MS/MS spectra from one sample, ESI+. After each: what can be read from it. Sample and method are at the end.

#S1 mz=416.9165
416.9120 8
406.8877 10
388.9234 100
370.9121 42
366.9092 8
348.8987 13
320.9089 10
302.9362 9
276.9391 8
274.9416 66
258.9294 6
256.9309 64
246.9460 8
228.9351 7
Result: Reads as inorganic or metal-containing ion. Retention time: 0.6 min.

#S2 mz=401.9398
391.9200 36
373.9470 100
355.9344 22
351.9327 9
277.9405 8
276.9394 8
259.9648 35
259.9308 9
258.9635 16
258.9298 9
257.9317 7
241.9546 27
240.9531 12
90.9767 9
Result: Reads as inorganic or metal-containing ion. Retention time: 0.6 min.

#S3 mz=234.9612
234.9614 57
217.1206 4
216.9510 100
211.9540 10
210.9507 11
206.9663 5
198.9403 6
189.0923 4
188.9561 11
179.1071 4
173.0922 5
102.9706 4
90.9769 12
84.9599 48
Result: Reads as inorganic or metal-containing ion. Retention time: 0.6 min.

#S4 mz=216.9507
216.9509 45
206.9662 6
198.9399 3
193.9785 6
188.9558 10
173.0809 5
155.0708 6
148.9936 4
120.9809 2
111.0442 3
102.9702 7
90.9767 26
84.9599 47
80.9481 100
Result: Reads as inorganic or metal-containing ion. Retention time: 0.6 min.

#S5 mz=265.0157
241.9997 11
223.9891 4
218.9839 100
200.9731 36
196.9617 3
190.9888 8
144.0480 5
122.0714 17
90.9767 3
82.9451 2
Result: Reads as metal adduct ion. Retention time: 0.6 min.

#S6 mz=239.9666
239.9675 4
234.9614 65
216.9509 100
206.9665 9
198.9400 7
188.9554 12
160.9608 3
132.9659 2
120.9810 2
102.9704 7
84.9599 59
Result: Reads as inorganic or metal-containing ion. Retention time: 0.6 min.

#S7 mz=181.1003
181.1027 24 C6H17N2O2S+ (precursor)
164.0740 85 C6H14NO2S+ (loss of NH3)
163.0896 5 C6H15N2OS+ (loss of H2O)
146.0633 100 C6H12NOS+ (loss of H2O + NH3)
145.0794 24 C6H13N2S+ (loss of 2 H2O)
145.0316 2
138.0580 5 C4H12NO2S+ (loss of C2H5N)
135.1169 2
120.0478 9 C4H10NOS+ (loss of C2H7NO)
97.9949 2
96.9953 13
Result: Ion C6H17N2O2S+, likely [M+H]+ of C6H16N2O2S; structure open. Retention time: 0.6 min.

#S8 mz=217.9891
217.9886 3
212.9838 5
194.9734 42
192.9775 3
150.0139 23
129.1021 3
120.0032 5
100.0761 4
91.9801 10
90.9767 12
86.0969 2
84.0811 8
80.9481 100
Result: Reads as inorganic or metal-containing ion. Retention time: 0.6 min.

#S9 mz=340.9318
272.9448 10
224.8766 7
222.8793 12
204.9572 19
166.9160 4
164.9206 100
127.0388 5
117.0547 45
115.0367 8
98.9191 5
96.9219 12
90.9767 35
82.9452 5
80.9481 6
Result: Reads as inorganic or metal-containing ion. Retention time: 0.6 min.

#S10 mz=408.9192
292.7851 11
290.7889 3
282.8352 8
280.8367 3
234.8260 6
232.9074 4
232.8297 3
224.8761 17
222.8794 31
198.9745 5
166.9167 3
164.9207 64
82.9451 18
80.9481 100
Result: Reads as inorganic or metal-containing ion. Retention time: 0.6 min.

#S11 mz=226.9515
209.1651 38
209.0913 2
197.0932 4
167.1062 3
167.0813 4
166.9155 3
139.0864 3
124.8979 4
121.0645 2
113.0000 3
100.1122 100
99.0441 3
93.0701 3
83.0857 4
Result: Reads as inorganic or metal-containing ion. A better scan would help confirm this. Retention time: 0.6 min.

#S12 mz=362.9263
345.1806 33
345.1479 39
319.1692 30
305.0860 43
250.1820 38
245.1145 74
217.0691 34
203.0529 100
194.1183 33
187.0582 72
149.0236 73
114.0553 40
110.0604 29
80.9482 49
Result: Reads as inorganic or metal-containing ion. A better scan would help confirm this. Retention time: 0.6 min.

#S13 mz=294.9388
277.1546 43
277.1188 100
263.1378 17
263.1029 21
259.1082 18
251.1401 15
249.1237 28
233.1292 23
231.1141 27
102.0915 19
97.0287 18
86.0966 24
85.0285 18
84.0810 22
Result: Reads as inorganic or metal-containing ion. A better scan would help confirm this. Retention time: 0.6 min.

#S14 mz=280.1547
280.1550 100 C15H22NO4+ (precursor)
262.1811 1
262.1454 2
262.1036 3
248.1124 1
248.0902 2
234.1495 2 C14H20NO2+ (loss of CH2O2)
234.1122 1 C13H16NO3+ (loss of C2H6O)
222.1134 1 C12H16NO3+ (loss of C3H6O)
220.1331 2 C13H18NO2+ (loss of C2H4O2)
182.1178 1 C10H16NO2+ (loss of C5H6O2)
165.1022 1
147.0916 1
86.0966 1 C5H12N+
Result: Tentative composition C15H22NO4+. Retention time: 0.7 min.

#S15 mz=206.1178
206.1179 100 C12H16NO2+ (precursor)
188.1436 2
188.1276 2
188.1072 10 C12H14NO+ (loss of H2O)
174.1129 5
170.0814 2
160.1122 4 C11H14N+ (loss of CH2O2)
132.1020 3
128.0706 3 C6H10NO2+ (loss of C6H6)
112.0757 3 C6H10NO+ (loss of C6H6O)
111.0442 2 C6H7O2+ (loss of C6H9N)
100.0758 2 C5H10NO+
98.0602 2 C5H8NO+
88.0758 4 C4H10NO+
Result: Tentative composition C12H16NO2+. Retention time: 0.7 min.

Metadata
Source given for the study: Ocean Environmental Samples
Instrument: Q Exactive
Method: Q Exactive
Project: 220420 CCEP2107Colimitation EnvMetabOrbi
